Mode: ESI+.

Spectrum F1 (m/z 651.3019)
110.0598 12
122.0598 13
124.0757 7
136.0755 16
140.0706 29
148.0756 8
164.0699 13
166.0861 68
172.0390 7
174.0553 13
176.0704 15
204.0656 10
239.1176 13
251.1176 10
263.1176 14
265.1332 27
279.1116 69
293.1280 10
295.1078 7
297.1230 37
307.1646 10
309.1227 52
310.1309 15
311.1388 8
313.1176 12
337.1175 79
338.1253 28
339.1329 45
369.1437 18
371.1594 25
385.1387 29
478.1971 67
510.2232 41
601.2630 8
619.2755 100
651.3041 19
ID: C34H43N4O9+; most likely C34H42N4O9 as [M+H]+. No structure assigned. Likely class: Tetrapyrroles and derivatives. RT = 4.6 min.
Possible structures for C34H42N4O9 [M+H]+ (probability): COC(=O)C1C(=O)c2c([nH]c(CC3NC(=O)C(C)=C3CCO)c2C)C1c1[nH]c(CC2NC(=O)C(CCO)=C2C)c(C)c1CCC(=O)O (in silico), p=0.06; COC(=O)C1C(=O)c2c([nH]c(Cc3[nH]c(C=O)c(C)c3CCO)c2C)C1c1[nH]c(CC2NC(=O)C(CO)C2C)c(C)c1CCC(=O)O (in silico), p=0.04; other, p=0.90
Peak assignments: m/z 110.0598 C6H8NO+; m/z 122.0598 C7H8NO+; m/z 124.0757 C7H10NO+; m/z 136.0755 C8H10NO+; m/z 140.0706 C7H10NO2+; m/z 148.0756 C9H10NO+; m/z 164.0699 C9H10NO2+; m/z 166.0861 C9H12NO2+; m/z 172.0390 C10H6NO2+; m/z 174.0553 C10H8NO2+; m/z 176.0704 C10H10NO2+; m/z 204.0656 C11H10NO3+; m/z 239.1176 C15H15N2O+; m/z 251.1176 C16H15N2O+; m/z 263.1176 C17H15N2O+; m/z 265.1332 C17H17N2O+; m/z 279.1116 C17H15N2O2+; m/z 293.1280 C18H17N2O2+; m/z 295.1078 C17H15N2O3+; m/z 297.1230 C17H17N2O3+; m/z 307.1646 C16H23N2O4+; m/z 309.1227 C18H17N2O3+; m/z 310.1309 C18H18N2O3+•; m/z 311.1388 C18H19N2O3+; m/z 313.1176 C17H17N2O4+; m/z 337.1175 C19H17N2O4+; m/z 338.1253 C19H18N2O4+•; m/z 339.1329 C19H19N2O4+; m/z 369.1437 C20H21N2O5+; m/z 371.1594 C20H23N2O5+; m/z 385.1387 C20H21N2O6+; m/z 478.1971 C26H28N3O6+; m/z 510.2232 C27H32N3O7+; m/z 601.2630 C33H37N4O7+; m/z 619.2755 C33H39N4O8+; m/z 651.3041 C34H43N4O9+ (precursor)

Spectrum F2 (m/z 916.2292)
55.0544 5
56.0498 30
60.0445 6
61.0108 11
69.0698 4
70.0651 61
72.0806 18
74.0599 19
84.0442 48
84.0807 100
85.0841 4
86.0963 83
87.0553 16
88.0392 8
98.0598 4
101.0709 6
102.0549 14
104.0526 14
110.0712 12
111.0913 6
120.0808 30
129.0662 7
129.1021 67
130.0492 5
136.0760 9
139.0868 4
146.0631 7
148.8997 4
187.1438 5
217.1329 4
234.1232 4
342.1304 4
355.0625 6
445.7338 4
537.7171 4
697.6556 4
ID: By mass alone: 136.0760 C8H10NO+, 129.1021 C6H13N2O+, 129.0662 C5H9N2O2+, 120.0808 C8H10N+, 111.0913 C6H11N2+, 110.0712 C5H8N3+, 102.0549 C4H8NO2+, 101.0709 C4H9N2O+, 88.0392 C3H6NO2+, 87.0553 C3H7N2O+, 86.0963 C5H12N+, 84.0807 C5H10N+, 84.0442 C4H6NO+, 74.0599 C3H8NO+, 72.0806 C4H10N+, 70.0651 C4H8N+, 60.0445 C2H6NO+, 56.0498 C3H6N+. Commonly read as 120.0808 (phenylalanine immonium), 86.0963 (leucine or isoleucine immonium), 84.0807 (lysine or pipecolate immonium), though other structures fit. No formula scored well. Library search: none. RT = 4.6 min

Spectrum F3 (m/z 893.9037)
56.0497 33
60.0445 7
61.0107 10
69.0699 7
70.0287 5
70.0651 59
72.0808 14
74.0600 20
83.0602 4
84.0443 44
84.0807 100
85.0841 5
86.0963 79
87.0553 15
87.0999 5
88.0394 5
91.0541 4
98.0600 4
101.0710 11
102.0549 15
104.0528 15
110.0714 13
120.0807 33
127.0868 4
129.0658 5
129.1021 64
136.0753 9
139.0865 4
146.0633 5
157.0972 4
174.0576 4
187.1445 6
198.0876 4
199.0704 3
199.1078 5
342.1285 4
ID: By mass alone: 136.0753 C8H10NO+, 129.1021 C6H13N2O+, 120.0807 C8H10N+, 110.0714 C5H8N3+, 102.0549 C4H8NO2+, 101.0710 C4H9N2O+, 88.0394 C3H6NO2+, 87.0553 C3H7N2O+, 86.0963 C5H12N+, 84.0807 C5H10N+, 84.0443 C4H6NO+, 74.0600 C3H8NO+, 72.0808 C4H10N+, 70.0651 C4H8N+, 69.0699 C5H9+, 60.0445 C2H6NO+, 56.0497 C3H6N+. Commonly read as 120.0807 (phenylalanine immonium), 86.0963 (leucine or isoleucine immonium), 84.0807 (lysine or pipecolate immonium), though other structures fit. No formula scored well. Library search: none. RT = 4.6 min

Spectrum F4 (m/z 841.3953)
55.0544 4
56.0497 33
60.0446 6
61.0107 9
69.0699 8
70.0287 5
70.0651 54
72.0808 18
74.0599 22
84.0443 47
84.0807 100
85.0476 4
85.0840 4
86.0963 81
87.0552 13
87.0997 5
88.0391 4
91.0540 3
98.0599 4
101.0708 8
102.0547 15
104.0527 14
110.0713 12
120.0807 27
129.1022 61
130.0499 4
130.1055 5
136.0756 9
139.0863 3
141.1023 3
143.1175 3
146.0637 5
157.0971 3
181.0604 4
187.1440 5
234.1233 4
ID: [2M+Na]+ of C20H31N3O4S; a weak lead is Leu-Met-Phe, CSCCC(NC(=O)C(N)CC(C)C)C(=O)NC(Cc1ccccc1)C(=O)O or something close to it. Another ion of the same compound would help confirm this. RT = 4.6 min.
Peak assignments: m/z 56.0497 C3H6N+; m/z 60.0446 C2H6NO+; m/z 61.0107 C2H5S+; m/z 69.0699 C5H9+; m/z 70.0287 C3H4NO+; m/z 70.0651 C4H8N+; m/z 72.0808 C4H10N+; m/z 74.0599 C3H8NO+; m/z 84.0443 C4H6NO+; m/z 84.0807 C5H10N+; m/z 86.0963 C5H12N+; m/z 87.0552 C3H7N2O+; m/z 88.0391 C3H6NO2+; m/z 101.0708 C4H9N2O+; m/z 102.0547 C4H8NO2+; m/z 104.0527 C4H10NS+; m/z 110.0713 C5H8N3+; m/z 120.0807 C8H10N+; m/z 129.1022 C6H13N2O+; m/z 136.0756 C8H10NO+; m/z 187.1440 C9H19N2O2+

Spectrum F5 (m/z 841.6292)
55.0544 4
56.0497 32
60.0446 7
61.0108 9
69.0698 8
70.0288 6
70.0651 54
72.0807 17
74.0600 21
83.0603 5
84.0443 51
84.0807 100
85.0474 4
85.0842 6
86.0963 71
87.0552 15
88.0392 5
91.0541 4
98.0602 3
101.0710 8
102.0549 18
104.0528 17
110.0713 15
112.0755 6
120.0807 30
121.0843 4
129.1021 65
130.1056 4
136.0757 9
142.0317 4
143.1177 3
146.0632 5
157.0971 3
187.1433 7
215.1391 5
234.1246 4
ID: By mass alone: 136.0757 C8H10NO+, 129.1021 C6H13N2O+, 120.0807 C8H10N+, 112.0755 C6H10NO+, 110.0713 C5H8N3+, 102.0549 C4H8NO2+, 101.0710 C4H9N2O+, 87.0552 C3H7N2O+, 86.0963 C5H12N+, 84.0807 C5H10N+, 84.0443 C4H6NO+, 83.0603 C4H7N2+, 74.0600 C3H8NO+, 72.0807 C4H10N+, 70.0651 C4H8N+, 70.0288 C3H4NO+, 69.0698 C5H9+, 60.0446 C2H6NO+, 56.0497 C3H6N+. Commonly read as 120.0807 (phenylalanine immonium), 86.0963 (leucine or isoleucine immonium), 84.0807 (lysine or pipecolate immonium), though other structures fit. No formula scored well. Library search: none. RT = 4.6 min

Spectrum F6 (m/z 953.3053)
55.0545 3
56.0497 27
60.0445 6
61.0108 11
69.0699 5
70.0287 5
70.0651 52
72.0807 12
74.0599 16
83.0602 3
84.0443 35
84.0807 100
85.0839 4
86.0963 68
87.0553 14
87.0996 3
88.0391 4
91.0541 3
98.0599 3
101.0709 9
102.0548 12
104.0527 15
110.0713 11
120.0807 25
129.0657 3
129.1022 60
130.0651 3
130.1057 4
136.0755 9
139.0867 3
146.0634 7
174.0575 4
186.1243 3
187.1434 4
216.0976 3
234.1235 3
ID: By mass alone: 136.0755 C8H10NO+, 129.1022 C6H13N2O+, 120.0807 C8H10N+, 110.0713 C5H8N3+, 102.0548 C4H8NO2+, 101.0709 C4H9N2O+, 87.0553 C3H7N2O+, 86.0963 C5H12N+, 84.0807 C5H10N+, 84.0443 C4H6NO+, 74.0599 C3H8NO+, 72.0807 C4H10N+, 70.0651 C4H8N+, 60.0445 C2H6NO+, 56.0497 C3H6N+. Commonly read as 120.0807 (phenylalanine immonium), 86.0963 (leucine or isoleucine immonium), 84.0807 (lysine or pipecolate immonium), though other structures fit. No formula scored well. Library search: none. RT = 4.6 min

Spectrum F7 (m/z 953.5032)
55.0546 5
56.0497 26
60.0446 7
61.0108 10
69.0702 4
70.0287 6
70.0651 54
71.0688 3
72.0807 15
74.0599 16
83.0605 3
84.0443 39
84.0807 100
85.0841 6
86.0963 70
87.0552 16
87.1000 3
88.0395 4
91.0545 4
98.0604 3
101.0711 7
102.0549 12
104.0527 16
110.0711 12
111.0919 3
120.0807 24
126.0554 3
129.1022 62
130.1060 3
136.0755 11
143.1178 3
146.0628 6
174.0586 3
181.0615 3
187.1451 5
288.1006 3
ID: By mass alone: 136.0755 C8H10NO+, 129.1022 C6H13N2O+, 120.0807 C8H10N+, 110.0711 C5H8N3+, 102.0549 C4H8NO2+, 101.0711 C4H9N2O+, 87.0552 C3H7N2O+, 86.0963 C5H12N+, 84.0807 C5H10N+, 84.0443 C4H6NO+, 74.0599 C3H8NO+, 72.0807 C4H10N+, 70.0651 C4H8N+, 70.0287 C3H4NO+, 60.0446 C2H6NO+, 56.0497 C3H6N+. Commonly read as 120.0807 (phenylalanine immonium), 86.0963 (leucine or isoleucine immonium), 84.0807 (lysine or pipecolate immonium), though other structures fit. No formula scored well. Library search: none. RT = 4.6 min

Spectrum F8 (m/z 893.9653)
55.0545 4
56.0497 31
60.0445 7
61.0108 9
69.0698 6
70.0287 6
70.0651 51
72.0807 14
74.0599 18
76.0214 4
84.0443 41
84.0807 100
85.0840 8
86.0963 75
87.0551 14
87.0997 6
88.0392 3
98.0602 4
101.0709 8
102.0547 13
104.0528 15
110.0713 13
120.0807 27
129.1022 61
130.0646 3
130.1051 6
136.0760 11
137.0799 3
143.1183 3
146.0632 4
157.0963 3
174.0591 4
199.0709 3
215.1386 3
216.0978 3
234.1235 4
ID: By mass alone: 136.0760 C8H10NO+, 129.1022 C6H13N2O+, 120.0807 C8H10N+, 110.0713 C5H8N3+, 102.0547 C4H8NO2+, 101.0709 C4H9N2O+, 87.0551 C3H7N2O+, 86.0963 C5H12N+, 84.0807 C5H10N+, 84.0443 C4H6NO+, 74.0599 C3H8NO+, 72.0807 C4H10N+, 70.0651 C4H8N+, 70.0287 C3H4NO+, 69.0698 C5H9+, 60.0445 C2H6NO+, 56.0497 C3H6N+. Commonly read as 120.0807 (phenylalanine immonium), 86.0963 (leucine or isoleucine immonium), 84.0807 (lysine or pipecolate immonium), though other structures fit. No formula scored well. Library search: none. RT = 4.7 min

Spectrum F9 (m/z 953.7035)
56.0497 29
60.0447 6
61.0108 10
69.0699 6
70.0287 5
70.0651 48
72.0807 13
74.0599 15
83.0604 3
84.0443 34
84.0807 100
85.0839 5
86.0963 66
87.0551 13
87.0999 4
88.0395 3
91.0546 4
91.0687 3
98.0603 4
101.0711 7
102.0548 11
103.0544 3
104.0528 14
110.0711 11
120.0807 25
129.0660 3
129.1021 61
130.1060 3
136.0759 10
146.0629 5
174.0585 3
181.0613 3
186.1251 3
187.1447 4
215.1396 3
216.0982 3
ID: By mass alone: 136.0759 C8H10NO+, 129.1021 C6H13N2O+, 120.0807 C8H10N+, 110.0711 C5H8N3+, 102.0548 C4H8NO2+, 101.0711 C4H9N2O+, 87.0551 C3H7N2O+, 86.0963 C5H12N+, 84.0807 C5H10N+, 84.0443 C4H6NO+, 74.0599 C3H8NO+, 72.0807 C4H10N+, 70.0651 C4H8N+, 70.0287 C3H4NO+, 69.0699 C5H9+, 60.0447 C2H6NO+, 56.0497 C3H6N+. Commonly read as 120.0807 (phenylalanine immonium), 86.0963 (leucine or isoleucine immonium), 84.0807 (lysine or pipecolate immonium), though other structures fit. No formula scored well. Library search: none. RT = 4.6 min

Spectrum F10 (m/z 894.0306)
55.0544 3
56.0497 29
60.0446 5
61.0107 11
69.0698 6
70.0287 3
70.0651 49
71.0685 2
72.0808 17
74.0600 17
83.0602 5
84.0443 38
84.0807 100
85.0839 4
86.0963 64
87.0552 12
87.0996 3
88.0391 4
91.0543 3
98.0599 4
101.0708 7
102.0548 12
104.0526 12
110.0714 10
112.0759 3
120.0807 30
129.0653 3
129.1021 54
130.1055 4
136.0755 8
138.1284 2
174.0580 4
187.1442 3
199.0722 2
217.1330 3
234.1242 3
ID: By mass alone: 136.0755 C8H10NO+, 129.1021 C6H13N2O+, 120.0807 C8H10N+, 110.0714 C5H8N3+, 102.0548 C4H8NO2+, 101.0708 C4H9N2O+, 87.0552 C3H7N2O+, 86.0963 C5H12N+, 84.0807 C5H10N+, 84.0443 C4H6NO+, 83.0602 C4H7N2+, 74.0600 C3H8NO+, 72.0808 C4H10N+, 70.0651 C4H8N+, 69.0698 C5H9+, 60.0446 C2H6NO+, 56.0497 C3H6N+. Commonly read as 120.0807 (phenylalanine immonium), 86.0963 (leucine or isoleucine immonium), 84.0807 (lysine or pipecolate immonium), though other structures fit. No formula scored well. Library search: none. RT = 4.6 min

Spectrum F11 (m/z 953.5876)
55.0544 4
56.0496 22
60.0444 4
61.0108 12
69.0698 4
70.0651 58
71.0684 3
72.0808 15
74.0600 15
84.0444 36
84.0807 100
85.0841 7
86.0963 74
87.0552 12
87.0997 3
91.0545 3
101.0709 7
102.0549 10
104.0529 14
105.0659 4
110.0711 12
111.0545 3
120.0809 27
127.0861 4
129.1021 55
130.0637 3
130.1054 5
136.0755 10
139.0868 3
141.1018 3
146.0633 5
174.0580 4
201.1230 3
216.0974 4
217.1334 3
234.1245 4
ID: By mass alone: 136.0755 C8H10NO+, 129.1021 C6H13N2O+, 120.0809 C8H10N+, 110.0711 C5H8N3+, 102.0549 C4H8NO2+, 101.0709 C4H9N2O+, 87.0552 C3H7N2O+, 86.0963 C5H12N+, 84.0807 C5H10N+, 84.0444 C4H6NO+, 74.0600 C3H8NO+, 72.0808 C4H10N+, 70.0651 C4H8N+, 56.0496 C3H6N+. Commonly read as 120.0809 (phenylalanine immonium), 86.0963 (leucine or isoleucine immonium), 84.0807 (lysine or pipecolate immonium), though other structures fit. No formula scored well. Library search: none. RT = 4.7 min

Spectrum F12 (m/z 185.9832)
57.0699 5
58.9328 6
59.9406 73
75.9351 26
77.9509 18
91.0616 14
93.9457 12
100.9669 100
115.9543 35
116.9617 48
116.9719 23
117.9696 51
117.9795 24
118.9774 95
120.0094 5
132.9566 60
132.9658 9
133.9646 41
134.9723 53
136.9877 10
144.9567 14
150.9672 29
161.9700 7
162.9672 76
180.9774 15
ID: Likely inorganic or metal-containing ion. RT = 4.6 min

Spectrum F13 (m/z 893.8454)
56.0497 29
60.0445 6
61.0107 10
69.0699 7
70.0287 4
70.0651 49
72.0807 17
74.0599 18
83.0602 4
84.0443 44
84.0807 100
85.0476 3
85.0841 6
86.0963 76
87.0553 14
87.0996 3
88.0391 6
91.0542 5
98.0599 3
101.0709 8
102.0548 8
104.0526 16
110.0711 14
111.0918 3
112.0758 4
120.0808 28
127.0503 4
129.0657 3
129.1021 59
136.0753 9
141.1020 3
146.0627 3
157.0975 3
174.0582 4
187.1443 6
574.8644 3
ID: By mass alone: 136.0753 C8H10NO+, 129.1021 C6H13N2O+, 120.0808 C8H10N+, 110.0711 C5H8N3+, 102.0548 C4H8NO2+, 101.0709 C4H9N2O+, 91.0542 C7H7+, 88.0391 C3H6NO2+, 87.0553 C3H7N2O+, 86.0963 C5H12N+, 84.0807 C5H10N+, 84.0443 C4H6NO+, 74.0599 C3H8NO+, 72.0807 C4H10N+, 70.0651 C4H8N+, 69.0699 C5H9+, 60.0445 C2H6NO+, 56.0497 C3H6N+. Commonly read as 120.0808 (phenylalanine immonium), 86.0963 (leucine or isoleucine immonium), 84.0807 (lysine or pipecolate immonium), though other structures fit. No formula scored well. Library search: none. RT = 4.7 min

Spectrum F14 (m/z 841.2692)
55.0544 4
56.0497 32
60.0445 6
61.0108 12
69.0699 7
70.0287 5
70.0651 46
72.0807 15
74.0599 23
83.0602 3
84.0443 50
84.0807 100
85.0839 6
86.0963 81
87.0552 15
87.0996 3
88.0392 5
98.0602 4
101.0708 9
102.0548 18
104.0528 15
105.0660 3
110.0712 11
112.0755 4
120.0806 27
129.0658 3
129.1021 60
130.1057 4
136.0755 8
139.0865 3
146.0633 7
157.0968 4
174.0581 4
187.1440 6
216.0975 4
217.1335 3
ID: By mass alone: 136.0755 C8H10NO+, 129.1021 C6H13N2O+, 120.0806 C8H10N+, 110.0712 C5H8N3+, 102.0548 C4H8NO2+, 101.0708 C4H9N2O+, 87.0552 C3H7N2O+, 86.0963 C5H12N+, 84.0807 C5H10N+, 84.0443 C4H6NO+, 74.0599 C3H8NO+, 72.0807 C4H10N+, 70.0651 C4H8N+, 69.0699 C5H9+, 60.0445 C2H6NO+, 56.0497 C3H6N+. Commonly read as 120.0806 (phenylalanine immonium), 86.0963 (leucine or isoleucine immonium), 84.0807 (lysine or pipecolate immonium), though other structures fit. No formula scored well. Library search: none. RT = 4.6 min

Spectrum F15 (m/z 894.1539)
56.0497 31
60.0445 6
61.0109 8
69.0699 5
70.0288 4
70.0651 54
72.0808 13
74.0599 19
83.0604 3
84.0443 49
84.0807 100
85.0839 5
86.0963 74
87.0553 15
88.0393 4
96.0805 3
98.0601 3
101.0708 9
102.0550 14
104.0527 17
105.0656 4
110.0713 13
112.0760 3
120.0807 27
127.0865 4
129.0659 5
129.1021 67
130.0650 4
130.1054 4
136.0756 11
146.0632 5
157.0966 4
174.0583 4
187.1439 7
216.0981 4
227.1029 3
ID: By mass alone: 136.0756 C8H10NO+, 129.1021 C6H13N2O+, 120.0807 C8H10N+, 110.0713 C5H8N3+, 102.0550 C4H8NO2+, 101.0708 C4H9N2O+, 87.0553 C3H7N2O+, 86.0963 C5H12N+, 84.0807 C5H10N+, 84.0443 C4H6NO+, 74.0599 C3H8NO+, 72.0808 C4H10N+, 70.0651 C4H8N+, 60.0445 C2H6NO+, 56.0497 C3H6N+. Commonly read as 120.0807 (phenylalanine immonium), 86.0963 (leucine or isoleucine immonium), 84.0807 (lysine or pipecolate immonium), though other structures fit. No formula scored well. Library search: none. RT = 4.6 min

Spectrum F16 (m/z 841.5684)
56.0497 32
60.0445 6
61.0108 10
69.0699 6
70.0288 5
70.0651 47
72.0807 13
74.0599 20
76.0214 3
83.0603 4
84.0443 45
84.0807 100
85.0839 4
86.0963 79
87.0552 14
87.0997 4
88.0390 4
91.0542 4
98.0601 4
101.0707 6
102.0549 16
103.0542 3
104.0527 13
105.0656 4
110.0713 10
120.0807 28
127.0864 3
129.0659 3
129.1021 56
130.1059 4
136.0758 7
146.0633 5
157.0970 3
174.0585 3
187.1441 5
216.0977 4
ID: By mass alone: 136.0758 C8H10NO+, 129.1021 C6H13N2O+, 120.0807 C8H10N+, 110.0713 C5H8N3+, 102.0549 C4H8NO2+, 101.0707 C4H9N2O+, 87.0552 C3H7N2O+, 86.0963 C5H12N+, 84.0807 C5H10N+, 84.0443 C4H6NO+, 74.0599 C3H8NO+, 72.0807 C4H10N+, 70.0651 C4H8N+, 70.0288 C3H4NO+, 69.0699 C5H9+, 60.0445 C2H6NO+, 56.0497 C3H6N+. Commonly read as 120.0807 (phenylalanine immonium), 86.0963 (leucine or isoleucine immonium), 84.0807 (lysine or pipecolate immonium), though other structures fit. No formula scored well. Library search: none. RT = 4.6 min

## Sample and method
Species: Mus musculus
MS platform: Q Exactive
Study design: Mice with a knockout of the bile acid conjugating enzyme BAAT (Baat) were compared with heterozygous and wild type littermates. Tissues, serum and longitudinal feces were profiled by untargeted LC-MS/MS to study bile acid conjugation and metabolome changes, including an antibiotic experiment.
Material: cecum
Genotype: wild type
Extract: 70% methanol
Data set: BAAT knockout mouse metabolome
MassIVE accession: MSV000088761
